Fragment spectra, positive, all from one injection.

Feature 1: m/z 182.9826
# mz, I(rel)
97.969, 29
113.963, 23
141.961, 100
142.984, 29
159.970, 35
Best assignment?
Likely inorganic or metal-containing ion. Estimated probability 0.80. RT 217 s.

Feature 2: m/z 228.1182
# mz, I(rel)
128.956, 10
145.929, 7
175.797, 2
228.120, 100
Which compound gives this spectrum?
Best ion formula, uncertain: C9H19NNaO4+. This ion alone may not settle the call. RT 221 s.

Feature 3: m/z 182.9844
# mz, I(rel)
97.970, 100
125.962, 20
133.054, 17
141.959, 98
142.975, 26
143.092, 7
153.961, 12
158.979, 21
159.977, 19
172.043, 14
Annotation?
Likely inorganic or metal-containing ion. A better scan would help confirm this. Estimated probability 0.77. RT 183 s.

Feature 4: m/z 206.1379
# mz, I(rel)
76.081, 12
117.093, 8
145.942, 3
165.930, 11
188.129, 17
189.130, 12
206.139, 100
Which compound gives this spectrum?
The ion is C9H20NO4+. A better scan would help confirm this. RT 152 s.

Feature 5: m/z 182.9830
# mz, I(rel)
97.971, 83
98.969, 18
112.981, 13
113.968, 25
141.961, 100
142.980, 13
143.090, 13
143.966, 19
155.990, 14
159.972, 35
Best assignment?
Likely inorganic or metal-containing ion. Estimated probability 0.80. RT 216 s.

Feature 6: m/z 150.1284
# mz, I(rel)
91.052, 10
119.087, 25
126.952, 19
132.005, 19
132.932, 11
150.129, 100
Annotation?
Best ion formula, uncertain: C10H16N+. RT 159 s.

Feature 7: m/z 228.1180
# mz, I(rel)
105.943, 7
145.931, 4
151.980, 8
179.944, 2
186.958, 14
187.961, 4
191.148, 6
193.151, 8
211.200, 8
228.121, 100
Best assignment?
Best ion formula, uncertain: C9H19NNaO4+. This ion alone may not settle the call. RT 202 s.

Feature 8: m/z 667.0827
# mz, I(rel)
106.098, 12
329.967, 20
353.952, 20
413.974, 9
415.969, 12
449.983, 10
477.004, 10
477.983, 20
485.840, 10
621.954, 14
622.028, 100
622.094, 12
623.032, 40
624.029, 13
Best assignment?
Losses from the precursor: C2H7N to 622.028. RT 220 s.

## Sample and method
MS platform: maXis
Run type: blank
Title: skin swabs
Keywords: skin swabs, lesions
